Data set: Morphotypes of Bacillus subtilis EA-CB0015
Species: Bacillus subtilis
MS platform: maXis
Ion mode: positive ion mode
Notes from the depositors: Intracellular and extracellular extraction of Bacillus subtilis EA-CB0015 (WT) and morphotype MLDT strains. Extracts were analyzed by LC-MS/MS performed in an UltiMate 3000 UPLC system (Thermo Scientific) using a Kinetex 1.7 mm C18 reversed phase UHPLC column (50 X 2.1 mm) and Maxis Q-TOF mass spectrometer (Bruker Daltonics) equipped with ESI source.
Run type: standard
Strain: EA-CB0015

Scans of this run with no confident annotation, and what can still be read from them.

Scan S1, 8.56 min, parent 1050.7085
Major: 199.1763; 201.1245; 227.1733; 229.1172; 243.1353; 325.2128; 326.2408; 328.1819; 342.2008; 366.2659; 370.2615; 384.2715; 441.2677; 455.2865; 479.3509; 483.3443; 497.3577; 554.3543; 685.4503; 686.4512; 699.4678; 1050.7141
[M+H]+ of C54H95N7O13; probably Surfactin D, CC(C)CCCCCCCCCCC1CC(=O)NC(CCC(=O)O)C(=O)NC(CC(C)C)C(=O)NC(CC(C)C)C(=O)NC(C(C)C)C(=O)NC(CC(=O)O)C(=O)NC(CC(C)C)C(=O)NC(CC(C)C)C(=O)O1 or a near isomer. Class: Peptidomimetics.
Structure candidates for C54H95N7O13 [M+H]+, most likely first: Surfactin D, CC(C)CCCCCCCCCCC1CC(=O)NC(CCC(=O)O)C(=O)NC(CC(C)C)C(=O)NC(CC(C)C)C(=O)NC(C(C)C)C(=O)NC(CC(=O)O)C(=O)NC(CC(C)C)C(=O)NC(CC(C)C)C(=O)O1 (0.05); CCCCCCCCCCCCCC1CC(=O)NC(CCC(=O)O)C(=O)NC(CC(C)C)C(=O)NC(CC(C)C)C(=O)NC(C(C)C)C(=O)NC(CC(=O)O)C(=O)NC(CC(C)C)C(=O)NC(CC(C)C)C(=O)O1 (in silico) (0.04); CCCC1NC(=O)C(CCC(=O)O)NC(=O)CC(CCCCCCCCCCCC(C)C)OC(=O)C(C(C)C)NC(=O)C(CC(C)C)NC(=O)C(CC(=O)O)NC(=O)C(CC(C)C)NC(=O)C(CC(C)C)NC1=O (0.04); none of these (0.87)
Annotated peaks: 1050.7141: C54H96N7O13+ precursor; 326.2408: C12H32N5O5+; 201.1245: C9H17N2O3+

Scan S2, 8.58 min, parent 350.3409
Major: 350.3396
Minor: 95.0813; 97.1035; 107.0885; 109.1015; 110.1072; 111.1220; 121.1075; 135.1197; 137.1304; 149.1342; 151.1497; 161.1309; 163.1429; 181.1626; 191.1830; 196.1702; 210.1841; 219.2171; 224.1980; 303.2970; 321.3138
Tentative composition C23H44NO+.

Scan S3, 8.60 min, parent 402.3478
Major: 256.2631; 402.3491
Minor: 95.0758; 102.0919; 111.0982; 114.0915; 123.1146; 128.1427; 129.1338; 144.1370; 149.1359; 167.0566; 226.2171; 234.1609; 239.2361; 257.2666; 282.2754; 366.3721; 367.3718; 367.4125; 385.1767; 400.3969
Mass differences fit HCl to 366.3721. By mass alone: 128.1427 C8H18N+. Tentative formulas, best first: C25H44N3O+ (47% of fragment height).

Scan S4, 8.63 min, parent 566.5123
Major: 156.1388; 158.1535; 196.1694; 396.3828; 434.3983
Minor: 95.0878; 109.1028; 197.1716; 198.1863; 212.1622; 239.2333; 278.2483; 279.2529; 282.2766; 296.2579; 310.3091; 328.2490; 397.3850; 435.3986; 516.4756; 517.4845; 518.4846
Tentative composition C35H68NO4+.
Annotated peaks: 516.4756: C34H62NO2+ (CH6O2 lost); 435.3986: C32H51+; 434.3983: C28H52NO2+; 396.3828: C25H50NO2+; 328.2490: C18H34NO4+; 296.2579: C18H34NO2+; 278.2483: C18H32NO+; 198.1863: C12H24NO+; 196.1694: C12H22NO+; 158.1535: C9H20NO+; 156.1388: C9H18NO+; 109.1028: C8H13+

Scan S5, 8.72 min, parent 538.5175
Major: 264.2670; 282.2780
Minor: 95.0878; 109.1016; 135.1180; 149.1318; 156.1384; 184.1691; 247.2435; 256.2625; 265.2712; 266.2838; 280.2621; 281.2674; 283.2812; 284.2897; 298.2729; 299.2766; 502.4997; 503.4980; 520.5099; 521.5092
A weak lead: Cer 34:1;O2, C34H67NO3, [M+H]+.
Annotated peaks: 520.5099: C34H66NO2+ (H2O lost); 502.4997: C34H64NO+ (2 H2O lost); 298.2729: C18H36NO2+; 282.2780: C18H36NO+; 280.2621: C18H34NO+; 264.2670: C18H34N+; 109.1016: C8H13+

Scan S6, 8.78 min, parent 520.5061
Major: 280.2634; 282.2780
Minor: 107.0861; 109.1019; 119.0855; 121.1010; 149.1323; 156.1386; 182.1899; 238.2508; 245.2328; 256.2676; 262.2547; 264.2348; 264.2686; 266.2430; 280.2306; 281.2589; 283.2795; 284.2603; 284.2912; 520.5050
Tentative composition C34H66NO2+. This ion alone may not settle the call.
Annotated peaks: 520.5050: C34H66NO2+ precursor; 284.2603: C17H34NO2+; 282.2780: C18H36NO+; 280.2634: C18H34NO+; 264.2686: C18H34N+; 182.1899: C12H24N+; 156.1386: C9H18NO+

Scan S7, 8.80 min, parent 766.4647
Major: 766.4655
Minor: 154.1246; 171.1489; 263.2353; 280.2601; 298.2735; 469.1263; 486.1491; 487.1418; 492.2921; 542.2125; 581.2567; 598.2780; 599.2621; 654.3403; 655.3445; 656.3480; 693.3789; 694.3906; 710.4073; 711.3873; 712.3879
[M+H]+ of C44H59N7O5; best candidate, uncertain: Iscotrizinol, CCCCC(CC)COC(=O)c1ccc(Nc2nc(Nc3ccc(C(=O)NC(C)(C)C)cc3)nc(Nc3ccc(C(=O)OCC(CC)CCCC)cc3)n2)cc1. Class: Benzene and substituted derivatives. A better scan would help confirm this.
Structure candidates for C44H59N7O5 [M+H]+, most likely first: Iscotrizinol, CCCCC(CC)COC(=O)c1ccc(Nc2nc(Nc3ccc(C(=O)NC(C)(C)C)cc3)nc(Nc3ccc(C(=O)OCC(CC)CCCC)cc3)n2)cc1 (0.58); CCCCNC(=O)c1ccc(Nc2nc(Nc3ccc(C(=O)OCC(CC)CCCC)cc3)nc(Nc3ccc(C(=O)OCC(CC)CCCC)cc3)n2)cc1 (0.04); none of these (0.38)
Annotated peaks: 766.4655: C44H60N7O5+ precursor; 710.4073: C40H52N7O5+ (C4H8 lost); 693.3789: C40H49N6O5+ (C4H11N lost); 654.3403: C36H44N7O5+; 598.2780: C32H36N7O5+; 581.2567: C32H33N6O5+; 542.2125: C28H28N7O5+; 486.1491: C24H20N7O5+; 469.1263: C24H17N6O5+; 171.1489: C9H19N2O+

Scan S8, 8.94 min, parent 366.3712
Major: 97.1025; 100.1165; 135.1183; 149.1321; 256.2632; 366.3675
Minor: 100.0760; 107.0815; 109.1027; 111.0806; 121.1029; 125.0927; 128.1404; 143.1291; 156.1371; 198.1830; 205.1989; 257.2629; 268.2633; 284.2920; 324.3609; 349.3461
Ion C24H48NO+, likely [M+H]+ of C24H47NO; structure open. Class: Fatty Acyls. A better scan would help confirm this.
Annotated peaks: 349.3461: C24H45O+ (NH3 lost); 324.3609: C22H46N+ (C2H2O lost); 268.2633: C17H34NO+ (C7H14 lost); 256.2632: C16H34NO+; 149.1321: C11H17+; 135.1183: C10H15+; 121.1029: C9H13+; 111.0806: C7H11O+; 109.1027: C8H13+; 100.0760: C5H10NO+; 97.1025: C7H13+

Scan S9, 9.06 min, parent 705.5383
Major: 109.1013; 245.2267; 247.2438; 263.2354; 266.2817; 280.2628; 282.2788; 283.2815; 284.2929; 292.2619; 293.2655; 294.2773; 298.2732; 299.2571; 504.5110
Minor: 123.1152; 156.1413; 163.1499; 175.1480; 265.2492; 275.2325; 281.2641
By mass alone: 163.1499 C12H19+.

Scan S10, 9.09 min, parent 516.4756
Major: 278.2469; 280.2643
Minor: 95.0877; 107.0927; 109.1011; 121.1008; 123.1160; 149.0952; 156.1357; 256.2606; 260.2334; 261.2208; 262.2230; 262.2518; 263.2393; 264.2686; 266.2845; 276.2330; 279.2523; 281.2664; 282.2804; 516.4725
A weak lead: Cer 34:3;O2, C34H63NO3, [M+H-H2O]+.
Annotated peaks: 282.2804: C18H36NO+; 280.2643: C18H34NO+; 278.2469: C18H32NO+; 276.2330: C18H30NO+; 266.2845: C18H36N+; 263.2393: C18H31O+; 261.2208: C18H29O+; 149.0952: C10H13O+

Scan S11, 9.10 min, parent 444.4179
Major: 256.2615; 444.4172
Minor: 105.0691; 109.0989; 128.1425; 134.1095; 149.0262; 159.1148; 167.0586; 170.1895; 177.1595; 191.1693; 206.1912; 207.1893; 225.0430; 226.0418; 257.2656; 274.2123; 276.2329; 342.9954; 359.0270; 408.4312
By mass alone: 170.1895 C11H24N+, 128.1425 C8H18N+.

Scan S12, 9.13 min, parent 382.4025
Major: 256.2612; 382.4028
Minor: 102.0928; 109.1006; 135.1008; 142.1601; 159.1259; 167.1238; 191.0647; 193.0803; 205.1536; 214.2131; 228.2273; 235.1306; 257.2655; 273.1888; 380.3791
By mass alone: 142.1601 C9H20N+, 135.1008 C6H15O3+, 102.0928 C5H12NO+.

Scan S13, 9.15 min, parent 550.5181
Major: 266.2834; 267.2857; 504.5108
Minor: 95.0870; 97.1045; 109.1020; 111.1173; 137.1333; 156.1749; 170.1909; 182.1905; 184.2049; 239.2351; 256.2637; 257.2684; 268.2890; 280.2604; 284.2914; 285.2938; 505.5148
Tentative composition C35H68NO3+.
Annotated peaks: 504.5108: C34H66NO+ (CH2O2 lost); 266.2834: C18H36N+; 256.2637: C16H34NO+; 109.1020: C8H13+; 95.0870: C7H11+

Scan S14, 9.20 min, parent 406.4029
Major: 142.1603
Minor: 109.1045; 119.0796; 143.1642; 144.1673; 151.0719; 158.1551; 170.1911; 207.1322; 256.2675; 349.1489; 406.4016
Tentative formulas, best first: C27H52NO+ (46% of fragment height). If right, neutral C27H51NO, [M+H]+. If C27H52NO+: main product ions: 170.1911 C11H24N+, 142.1603 C9H20N+.

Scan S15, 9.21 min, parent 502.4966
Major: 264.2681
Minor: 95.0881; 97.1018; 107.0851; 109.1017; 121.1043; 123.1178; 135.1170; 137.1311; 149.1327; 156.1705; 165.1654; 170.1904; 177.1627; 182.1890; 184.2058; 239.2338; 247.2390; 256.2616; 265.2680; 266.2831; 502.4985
By mass alone: 109.1017 C8H13+. Tentative formulas, best first: C34H64NO+ (57% of fragment height).
